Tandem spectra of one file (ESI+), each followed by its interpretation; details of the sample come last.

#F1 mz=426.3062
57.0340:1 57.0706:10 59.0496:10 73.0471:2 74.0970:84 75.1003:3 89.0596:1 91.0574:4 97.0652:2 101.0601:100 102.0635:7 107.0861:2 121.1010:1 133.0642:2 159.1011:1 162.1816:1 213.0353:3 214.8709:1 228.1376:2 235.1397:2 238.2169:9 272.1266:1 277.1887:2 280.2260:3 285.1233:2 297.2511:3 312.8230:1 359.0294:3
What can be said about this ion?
Candidate ion formulas, none certain: C20H44NO8+ 0.67. Assuming C20H44NO8+: peaks explained: 101.0601 C5H9O2+, 59.0496 C3H7O+, 57.0706 C4H9+. RT 5.6 min.

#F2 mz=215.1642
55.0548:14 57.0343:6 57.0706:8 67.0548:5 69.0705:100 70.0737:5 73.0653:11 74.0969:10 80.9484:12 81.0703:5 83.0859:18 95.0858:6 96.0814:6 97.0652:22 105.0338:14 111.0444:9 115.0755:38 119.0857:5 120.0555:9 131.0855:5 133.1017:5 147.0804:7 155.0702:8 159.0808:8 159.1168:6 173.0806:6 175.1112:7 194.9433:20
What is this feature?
Ion C12H23O3+, likely [M+H]+ of C12H22O3; structure open. Confidence 0.75. RT 5.6 min.
Fragment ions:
55.0548: C4H7+
57.0343: C3H5O+
57.0706: C4H9+
67.0548: C5H7+
69.0705: C5H9+
73.0653: C4H9O+
81.0703: C6H9+
83.0859: C6H11+
95.0858: C7H11+
97.0652: C6H9O+
111.0444: C6H7O2+
115.0755: C6H11O2+
119.0857: C9H11+
131.0855: C10H11+
133.1017: C10H13+

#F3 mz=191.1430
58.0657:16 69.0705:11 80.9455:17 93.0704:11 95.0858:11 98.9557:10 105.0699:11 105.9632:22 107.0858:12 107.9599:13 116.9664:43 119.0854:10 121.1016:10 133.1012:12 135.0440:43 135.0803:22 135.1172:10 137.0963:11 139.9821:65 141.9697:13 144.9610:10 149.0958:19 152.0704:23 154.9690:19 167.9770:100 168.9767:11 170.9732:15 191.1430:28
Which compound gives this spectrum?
Tentative composition C13H19O+. Much of the strong signal is not assigned to this ion. RT 5.5 min.

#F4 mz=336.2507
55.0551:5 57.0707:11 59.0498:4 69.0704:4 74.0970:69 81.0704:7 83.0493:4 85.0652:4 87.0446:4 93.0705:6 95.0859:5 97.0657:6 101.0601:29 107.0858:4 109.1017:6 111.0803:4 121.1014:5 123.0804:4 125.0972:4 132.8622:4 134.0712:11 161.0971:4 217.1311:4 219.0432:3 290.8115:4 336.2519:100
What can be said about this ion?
Fragments with one fitting formula: 123.0804 C8H11O+, 121.1014 C9H13+, 109.1017 C8H13+, 107.0858 C8H11+, 101.0601 C5H9O2+, 95.0859 C7H11+, 93.0705 C7H9+, 87.0446 C4H7O2+, 85.0652 C5H9O+, 83.0493 C5H7O+, 81.0704 C6H9+, 74.0970 C4H12N+, 69.0704 C5H9+, 59.0498 C3H7O+. RT 5.6 min.

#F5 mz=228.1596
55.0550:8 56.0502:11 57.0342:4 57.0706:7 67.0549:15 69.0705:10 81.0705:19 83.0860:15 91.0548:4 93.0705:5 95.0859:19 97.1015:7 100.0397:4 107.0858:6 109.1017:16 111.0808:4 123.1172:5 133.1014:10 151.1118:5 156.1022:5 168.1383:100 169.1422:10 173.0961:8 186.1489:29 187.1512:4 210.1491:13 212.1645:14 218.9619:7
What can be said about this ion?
Ion C12H22NO3+, likely [M+H]+ of C12H21NO3; structure open. Confidence 0.81. RT 5.6 min.
Fragment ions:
55.0550: C4H7+
56.0502: C3H6N+
57.0342: C3H5O+
57.0706: C4H9+
67.0549: C5H7+
69.0705: C5H9+
81.0705: C6H9+
83.0860: C6H11+
91.0548: C7H7+
93.0705: C7H9+
95.0859: C7H11+
97.1015: C7H13+
100.0397: C4H6NO2+
107.0858: C8H11+
109.1017: C8H13+
111.0808: C7H11O+
123.1172: C9H15+
133.1014: C10H13+
151.1118: C10H15O+
156.1022: C8H14NO2+
168.1383: C10H18NO+
186.1489: C10H20NO2+
210.1491: C12H20NO2+

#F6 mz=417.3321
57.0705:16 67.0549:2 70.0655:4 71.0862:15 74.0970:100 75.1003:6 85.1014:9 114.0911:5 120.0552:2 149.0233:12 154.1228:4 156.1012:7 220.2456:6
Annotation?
Tentative composition C22H45N2O5+. This ion alone may not settle the call. Confidence 0.67. RT 5.4 min.
Fragment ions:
57.0705: C4H9+
71.0862: C5H11+
74.0970: C4H12N+
85.1014: C6H13+
114.0911: C6H12NO+
149.0233: C8H5O3+

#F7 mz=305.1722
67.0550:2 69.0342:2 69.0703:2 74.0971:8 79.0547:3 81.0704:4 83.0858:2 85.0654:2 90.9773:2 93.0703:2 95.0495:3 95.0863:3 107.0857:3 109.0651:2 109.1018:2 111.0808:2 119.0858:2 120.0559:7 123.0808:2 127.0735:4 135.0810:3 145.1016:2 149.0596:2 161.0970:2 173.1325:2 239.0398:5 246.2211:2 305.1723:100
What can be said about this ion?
Fragments with one fitting formula: 135.0810 C9H11O+, 123.0808 C8H11O+, 120.0559 C6H6N3+, 119.0858 C9H11+, 111.0808 C7H11O+, 109.1018 C8H13+, 109.0651 C7H9O+, 107.0857 C8H11+, 95.0863 C7H11+, 95.0495 C6H7O+, 93.0703 C7H9+, 85.0654 C5H9O+, 83.0858 C6H11+, 81.0704 C6H9+, 79.0547 C6H7+, 74.0971 C4H12N+, 69.0703 C5H9+. RT 5.5 min.

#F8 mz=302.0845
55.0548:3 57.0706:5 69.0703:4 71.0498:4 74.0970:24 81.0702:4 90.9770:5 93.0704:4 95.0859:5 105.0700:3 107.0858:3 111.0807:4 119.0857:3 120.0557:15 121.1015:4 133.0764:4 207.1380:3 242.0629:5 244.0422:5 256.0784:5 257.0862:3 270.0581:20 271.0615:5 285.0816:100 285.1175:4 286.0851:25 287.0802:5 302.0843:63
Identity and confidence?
Fragments with one fitting formula: 120.0557 C6H6N3+, 74.0970 C4H12N+. RT 5.6 min.

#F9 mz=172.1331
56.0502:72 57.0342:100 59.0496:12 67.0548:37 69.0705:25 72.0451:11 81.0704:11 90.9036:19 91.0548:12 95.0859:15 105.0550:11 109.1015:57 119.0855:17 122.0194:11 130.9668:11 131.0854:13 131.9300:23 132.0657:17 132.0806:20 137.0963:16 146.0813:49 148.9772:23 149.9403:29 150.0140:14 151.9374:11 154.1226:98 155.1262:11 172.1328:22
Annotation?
Ion C9H18NO2+, likely [M+H]+ of C9H17NO2; structure open. Confidence 0.78. RT 5.5 min.
Fragment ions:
56.0502: C3H6N+
57.0342: C3H5O+
59.0496: C3H7O+
67.0548: C5H7+
69.0705: C5H9+
72.0451: C3H6NO+
81.0704: C6H9+
91.0548: C7H7+
95.0859: C7H11+
109.1015: C8H13+
119.0855: C9H11+
137.0963: C9H13O+
154.1226: C9H16NO+
172.1328: C9H18NO2+ (precursor)

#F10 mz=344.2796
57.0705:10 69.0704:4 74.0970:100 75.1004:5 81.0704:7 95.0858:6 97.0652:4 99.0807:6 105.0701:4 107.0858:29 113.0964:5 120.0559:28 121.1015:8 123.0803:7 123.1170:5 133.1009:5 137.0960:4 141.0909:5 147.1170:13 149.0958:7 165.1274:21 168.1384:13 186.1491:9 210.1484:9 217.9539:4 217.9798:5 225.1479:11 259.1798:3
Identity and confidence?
Tentative composition C19H38NO4+. Confidence 0.58. RT 5.6 min.
Fragment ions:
57.0705: C4H9+
74.0970: C4H12N+
81.0704: C6H9+
95.0858: C7H11+
99.0807: C6H11O+
107.0858: C8H11+
113.0964: C7H13O+
121.1015: C9H13+
123.0803: C8H11O+
123.1170: C9H15+
133.1009: C10H13+
137.0960: C9H13O+
141.0909: C8H13O2+
147.1170: C11H15+
149.0958: C10H13O+
165.1274: C11H17O+
168.1384: C10H18NO+
186.1491: C10H20NO2+

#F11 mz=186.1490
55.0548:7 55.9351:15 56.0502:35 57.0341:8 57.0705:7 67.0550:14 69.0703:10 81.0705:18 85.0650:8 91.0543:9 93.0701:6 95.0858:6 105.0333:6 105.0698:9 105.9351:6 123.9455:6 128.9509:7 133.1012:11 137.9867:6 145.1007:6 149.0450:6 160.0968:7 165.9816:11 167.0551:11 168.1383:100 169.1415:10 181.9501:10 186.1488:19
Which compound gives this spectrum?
Ion C10H20NO2+, likely [M+H]+ of C10H19NO2; structure open. Confidence 0.78. RT 5.6 min.
Fragment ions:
55.0548: C4H7+
56.0502: C3H6N+
57.0341: C3H5O+
57.0705: C4H9+
67.0550: C5H7+
69.0703: C5H9+
81.0705: C6H9+
85.0650: C5H9O+
91.0543: C7H7+
93.0701: C7H9+
95.0858: C7H11+
105.0698: C8H9+
133.1012: C10H13+
168.1383: C10H18NO+
186.1488: C10H20NO2+ (precursor)
Candidates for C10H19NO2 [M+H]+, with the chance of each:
Atagabalin, CC1CC(CN)(CC(=O)O)CC1C: 0.05
10-iminodecanoic acid, N=CCCCCCCCCC(=O)O: 0.05
other: 0.90

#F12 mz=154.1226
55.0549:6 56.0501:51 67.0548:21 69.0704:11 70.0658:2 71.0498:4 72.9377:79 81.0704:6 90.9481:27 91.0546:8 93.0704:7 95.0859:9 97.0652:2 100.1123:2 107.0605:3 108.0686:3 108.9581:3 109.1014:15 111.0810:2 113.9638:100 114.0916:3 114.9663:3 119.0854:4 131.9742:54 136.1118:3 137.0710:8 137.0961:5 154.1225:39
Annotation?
The ion is C9H16NO+. Much of the strong signal is not assigned to this ion. RT 5.5 min.

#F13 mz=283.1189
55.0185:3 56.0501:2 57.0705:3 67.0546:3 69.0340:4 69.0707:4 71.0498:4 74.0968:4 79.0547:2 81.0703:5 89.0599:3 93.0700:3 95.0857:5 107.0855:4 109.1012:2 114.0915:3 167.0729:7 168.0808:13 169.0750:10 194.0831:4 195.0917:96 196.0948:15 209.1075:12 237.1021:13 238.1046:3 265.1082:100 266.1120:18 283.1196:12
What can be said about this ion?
Tentative composition C15H15N4O2+. RT 5.6 min.

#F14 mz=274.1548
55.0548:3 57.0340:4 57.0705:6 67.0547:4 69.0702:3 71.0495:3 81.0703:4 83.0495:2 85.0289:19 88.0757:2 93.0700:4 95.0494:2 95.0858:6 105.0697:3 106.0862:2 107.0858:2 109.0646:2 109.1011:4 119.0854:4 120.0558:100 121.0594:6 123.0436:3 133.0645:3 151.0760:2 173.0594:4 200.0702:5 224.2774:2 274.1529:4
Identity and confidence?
Tentative composition C15H20N3O2+. This ion alone may not settle the call. Confidence 0.58. RT 5.4 min.
Fragment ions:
57.0340: C3H5O+
57.0705: C4H9+
81.0703: C6H9+
85.0289: C4H5O2+
95.0858: C7H11+
109.1011: C8H13+
120.0558: C6H6N3+
274.1529: C15H20N3O2+ (precursor)

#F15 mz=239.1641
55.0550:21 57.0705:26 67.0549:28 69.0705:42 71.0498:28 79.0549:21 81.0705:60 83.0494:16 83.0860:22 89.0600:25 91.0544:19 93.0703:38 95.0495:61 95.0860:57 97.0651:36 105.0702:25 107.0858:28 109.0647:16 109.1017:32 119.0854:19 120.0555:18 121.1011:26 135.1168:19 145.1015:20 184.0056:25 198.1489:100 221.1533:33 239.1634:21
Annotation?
Ion C14H23O3+, likely [M+H]+ of C14H22O3; structure open. Confidence 0.91. RT 5.4 min.
Fragment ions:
55.0550: C4H7+
57.0705: C4H9+
67.0549: C5H7+
69.0705: C5H9+
71.0498: C4H7O+
79.0549: C6H7+
81.0705: C6H9+
83.0494: C5H7O+
83.0860: C6H11+
91.0544: C7H7+
93.0703: C7H9+
95.0495: C6H7O+
95.0860: C7H11+
97.0651: C6H9O+
105.0702: C8H9+
107.0858: C8H11+
109.0647: C7H9O+
109.1017: C8H13+
119.0854: C9H11+
121.1011: C9H13+
135.1168: C10H15+
145.1015: C11H13+
239.1634: C14H23O3+ (precursor)

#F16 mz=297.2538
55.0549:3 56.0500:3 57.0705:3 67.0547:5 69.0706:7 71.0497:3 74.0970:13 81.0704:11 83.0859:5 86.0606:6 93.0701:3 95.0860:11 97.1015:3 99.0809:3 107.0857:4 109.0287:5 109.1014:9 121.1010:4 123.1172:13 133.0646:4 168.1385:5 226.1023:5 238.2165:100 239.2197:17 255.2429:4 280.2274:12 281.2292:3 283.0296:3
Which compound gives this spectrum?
Tentative composition C17H33N2O2+. Confidence 0.84. RT 5.6 min.
Fragment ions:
67.0547: C5H7+
69.0706: C5H9+
74.0970: C4H12N+
81.0704: C6H9+
83.0859: C6H11+
86.0606: C4H8NO+
95.0860: C7H11+
107.0857: C8H11+
109.0287: C6H5O2+
109.1014: C8H13+
121.1010: C9H13+
123.1172: C9H15+
168.1385: C10H18NO+
238.2165: C15H28NO+
280.2274: C17H30NO2+

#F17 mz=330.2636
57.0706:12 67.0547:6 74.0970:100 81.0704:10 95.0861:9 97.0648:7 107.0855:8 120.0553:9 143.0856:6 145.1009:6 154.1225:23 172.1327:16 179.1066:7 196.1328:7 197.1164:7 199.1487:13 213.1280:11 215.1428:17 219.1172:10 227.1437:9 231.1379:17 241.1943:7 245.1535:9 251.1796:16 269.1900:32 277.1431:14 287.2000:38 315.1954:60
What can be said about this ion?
The ion is C18H36NO4+. Much of the strong signal is not assigned to this ion. RT 5.5 min.

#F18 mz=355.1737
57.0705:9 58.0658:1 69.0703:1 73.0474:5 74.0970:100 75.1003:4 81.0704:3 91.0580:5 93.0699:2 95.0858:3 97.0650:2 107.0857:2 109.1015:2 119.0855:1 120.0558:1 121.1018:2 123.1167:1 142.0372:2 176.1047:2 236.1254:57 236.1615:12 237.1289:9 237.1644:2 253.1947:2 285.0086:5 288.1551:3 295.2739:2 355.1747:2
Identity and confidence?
Fragments with one fitting formula: 74.0970 C4H12N+, 57.0705 C4H9+. RT 5.5 min.

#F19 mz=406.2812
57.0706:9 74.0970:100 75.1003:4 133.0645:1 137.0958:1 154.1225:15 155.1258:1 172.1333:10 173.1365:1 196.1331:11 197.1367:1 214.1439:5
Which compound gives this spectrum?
Fragments with one fitting formula: 172.1333 C9H18NO2+, 74.0970 C4H12N+. RT 5.5 min.

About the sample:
Source given for the study: environmental samples
Mass spectrometer: Q Exactive HF
Preparation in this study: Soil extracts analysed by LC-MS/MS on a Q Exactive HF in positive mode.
Study design: Non-targeted LC-MS/MS profiling of the soil metabolome from a forest, sampled. The runs are soil samples with blanks and pooled QC; no treatment groups are defined.
This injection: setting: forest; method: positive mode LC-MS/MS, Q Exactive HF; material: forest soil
Data set: Tuebingen Forest Soil Meta-Metabolome
